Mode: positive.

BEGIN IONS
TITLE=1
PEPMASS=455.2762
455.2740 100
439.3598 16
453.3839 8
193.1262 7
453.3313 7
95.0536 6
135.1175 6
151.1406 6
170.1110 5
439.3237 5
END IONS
Best ion formula, uncertain: C26H40NaO5+. This ion alone may not settle the call. tR 8.1 min.

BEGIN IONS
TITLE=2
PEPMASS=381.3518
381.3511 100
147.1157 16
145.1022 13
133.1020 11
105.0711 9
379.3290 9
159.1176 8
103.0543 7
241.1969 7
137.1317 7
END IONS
Best ion formula, uncertain: C28H45+. A better scan would help confirm this. tR 8.2 min.

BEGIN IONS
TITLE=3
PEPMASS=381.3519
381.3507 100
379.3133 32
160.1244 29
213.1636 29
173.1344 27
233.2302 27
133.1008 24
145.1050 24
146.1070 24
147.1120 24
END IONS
Best ion formula, uncertain: C28H45+. A better scan would help confirm this. tR 8.2 min.

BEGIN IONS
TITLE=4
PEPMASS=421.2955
255.2313 100 C16H31O2+
149.0589 74 C9H9O2+
419.3113 38
256.2348 30
105.0340 21 C7H5O+
150.0626 15
329.2815 11 C23H37O+ (loss of C2H4O4)
407.3609 10
241.2132 9 C15H29O2+
205.1921 8 C15H25+
END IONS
Best ion formula, uncertain: C25H41O5+. This ion alone may not settle the call. tR 8.3 min.

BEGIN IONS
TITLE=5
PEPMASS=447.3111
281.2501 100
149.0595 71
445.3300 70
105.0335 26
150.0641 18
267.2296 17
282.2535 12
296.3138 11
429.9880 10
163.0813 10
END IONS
Best ion formula, uncertain: C27H43O5+. A better scan would help confirm this. tR 8.4 min.

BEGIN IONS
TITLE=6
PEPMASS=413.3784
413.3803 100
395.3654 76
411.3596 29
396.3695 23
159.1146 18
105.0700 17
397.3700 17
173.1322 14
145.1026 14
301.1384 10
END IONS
Best ion formula, uncertain: C29H49O+. tR 8.4 min.

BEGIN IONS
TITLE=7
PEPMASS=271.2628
243.2312 100 C15H31O2+ (loss of C2H4)
269.2431 32
261.2390 25
271.2608 22 C17H35O2+ (precursor)
244.2343 15
103.0758 13 C5H11O2+
123.1155 13 C9H15+
206.2036 11
167.1448 9
205.1798 9
END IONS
Likely formula C17H34O2 ([M+H]+, ion C17H35O2+). Likely class: Fatty Acyls. tR 8.5 min.
Candidates for C17H34O2 [M+H]+, with the chance of each: Ethyl pentadecanoate, CCCCCCCCCCCCCCC(=O)OCC (0.38) | not listed (0.62)

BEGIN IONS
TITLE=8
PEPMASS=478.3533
149.0591 100 C9H9O2+
295.2638 87 C19H35O2+
281.2452 78 C18H33O2+
105.0330 71 C7H5O+
163.0756 45 C10H11O2+
296.2642 24
164.0820 15
106.0383 10
223.0584 9 C11H11O5+
281.8752 8
END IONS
Best ion formula, uncertain: C28H48NO5+. tR 8.7 min.

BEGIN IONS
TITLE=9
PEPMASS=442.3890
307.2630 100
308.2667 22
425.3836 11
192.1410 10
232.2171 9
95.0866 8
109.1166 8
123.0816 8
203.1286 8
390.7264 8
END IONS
Best ion formula, uncertain: C26H52NO4+. Much of the strong signal is not assigned to this ion. tR 8.8 min.

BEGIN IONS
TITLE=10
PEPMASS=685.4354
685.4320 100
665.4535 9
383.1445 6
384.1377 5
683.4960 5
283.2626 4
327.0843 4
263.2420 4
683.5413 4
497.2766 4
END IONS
Best ion formula, uncertain: C42H63NaO4P+. This ion alone may not settle the call. tR 8.9 min.

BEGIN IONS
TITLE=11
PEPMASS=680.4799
663.4532 100 C42H64O4P+ (loss of NH3)
383.1413 44 C22H24O4P+
439.2026 42 C26H32O4P+
664.4562 33
327.0778 27
384.1408 20
440.2025 12
495.2702 12
251.0448 10
365.1363 9
END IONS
[M+NH4]+ of C42H63O4P, probably Tris(2,4-di-tert-butylphenyl)phosphate, CC(C)(C)c1ccc(OP(=O)(Oc2ccc(C(C)(C)C)cc2C(C)(C)C)Oc2ccc(C(C)(C)C)cc2C(C)(C)C)c(C(C)(C)C)c1. tR 8.9 min.
Candidates for C42H63O4P [M+NH4]+, with the chance of each: Tris(2,4-di-tert-butylphenyl)phosphate, CC(C)(C)c1ccc(OP(=O)(Oc2ccc(C(C)(C)C)cc2C(C)(C)C)Oc2ccc(C(C)(C)C)cc2C(C)(C)C)c(C(C)(C)C)c1 (0.83) | not listed (0.17)

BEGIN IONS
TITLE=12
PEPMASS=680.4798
663.4522 100 C42H64O4P+ (loss of NH3)
383.1400 58 C22H24O4P+
439.2036 56 C26H32O4P+
664.4570 54
327.0775 37
495.2686 22 C30H40O4P+
440.2035 19
665.4604 16
496.2691 15
384.1424 15
END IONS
[M+NH4]+ of C42H63O4P, probably Tris(2,4-di-tert-butylphenyl)phosphate, CC(C)(C)c1ccc(OP(=O)(Oc2ccc(C(C)(C)C)cc2C(C)(C)C)Oc2ccc(C(C)(C)C)cc2C(C)(C)C)c(C(C)(C)C)c1. tR 8.9 min.
Candidates for C42H63O4P [M+NH4]+, with the chance of each: Tris(2,4-di-tert-butylphenyl)phosphate, CC(C)(C)c1ccc(OP(=O)(Oc2ccc(C(C)(C)C)cc2C(C)(C)C)Oc2ccc(C(C)(C)C)cc2C(C)(C)C)c(C(C)(C)C)c1 (0.84) | not listed (0.16)

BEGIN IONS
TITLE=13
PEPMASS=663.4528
663.4521 100 C42H64O4P+ (precursor)
383.1411 80 C22H24O4P+
327.0794 79
439.2019 41 C26H32O4P+
607.3904 41 C38H56O4P+ (loss of C4H8)
384.1454 30
269.2445 24
608.3939 23
251.0476 21
328.0860 16
END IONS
[M+H]+ of C42H63O4P, probably Tris(2,4-di-tert-butylphenyl)phosphate, CC(C)(C)c1ccc(OP(=O)(Oc2ccc(C(C)(C)C)cc2C(C)(C)C)Oc2ccc(C(C)(C)C)cc2C(C)(C)C)c(C(C)(C)C)c1. Likely class: Organic phosphoric acids and derivatives. tR 8.9 min.
Candidates for C42H63O4P [M+H]+, with the chance of each: Tris(2,4-di-tert-butylphenyl)phosphate, CC(C)(C)c1ccc(OP(=O)(Oc2ccc(C(C)(C)C)cc2C(C)(C)C)Oc2ccc(C(C)(C)C)cc2C(C)(C)C)c(C(C)(C)C)c1 (0.72) | not listed (0.28)

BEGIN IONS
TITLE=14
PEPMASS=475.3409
149.0592 100 C9H9O2+
309.2778 83 C20H37O2+
295.2635 49 C19H35O2+
310.2824 38
105.0325 36 C7H5O+
163.0751 33 C10H11O2+
175.0158 31
473.3561 11
150.0609 10
337.1024 10
END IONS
[M+H]+ of C29H46O5; a weak lead is 2-[2-[(Z)-octadec-9-enoyl]oxyethoxy]ethyl benzoate, CCCCCCCCC=CCCCCCCCC(=O)OCCOCCOC(=O)c1ccccc1 or something close to it. tR 8.9 min.
Candidates for C29H46O5 [M+H]+, with the chance of each: 2-[2-[(Z)-octadec-9-enoyl]oxyethoxy]ethyl benzoate, CCCCCCCCC=CCCCCCCCC(=O)OCCOCCOC(=O)c1ccccc1 (0.60) | not listed (0.40)

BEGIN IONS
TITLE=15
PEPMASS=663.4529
663.4528 100 C42H64O4P+ (precursor)
327.0775 54
383.1414 47 C22H24O4P+
607.3893 37 C38H56O4P+ (loss of C4H8)
439.2047 34 C26H32O4P+
384.1451 18
328.0799 17
251.0489 16
440.2070 14
608.3915 13
END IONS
[M+H]+ of C42H63O4P, probably Tris(2,4-di-tert-butylphenyl)phosphate, CC(C)(C)c1ccc(OP(=O)(Oc2ccc(C(C)(C)C)cc2C(C)(C)C)Oc2ccc(C(C)(C)C)cc2C(C)(C)C)c(C(C)(C)C)c1. Likely class: Organic phosphoric acids and derivatives. tR 8.9 min.
Candidates for C42H63O4P [M+H]+, with the chance of each: Tris(2,4-di-tert-butylphenyl)phosphate, CC(C)(C)c1ccc(OP(=O)(Oc2ccc(C(C)(C)C)cc2C(C)(C)C)Oc2ccc(C(C)(C)C)cc2C(C)(C)C)c(C(C)(C)C)c1 (0.74) | not listed (0.26)

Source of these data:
Species: Homo sapiens
MS platform: maXis
Preparation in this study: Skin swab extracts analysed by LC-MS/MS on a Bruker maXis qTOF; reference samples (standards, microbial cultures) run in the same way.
Material: skin swab
Study: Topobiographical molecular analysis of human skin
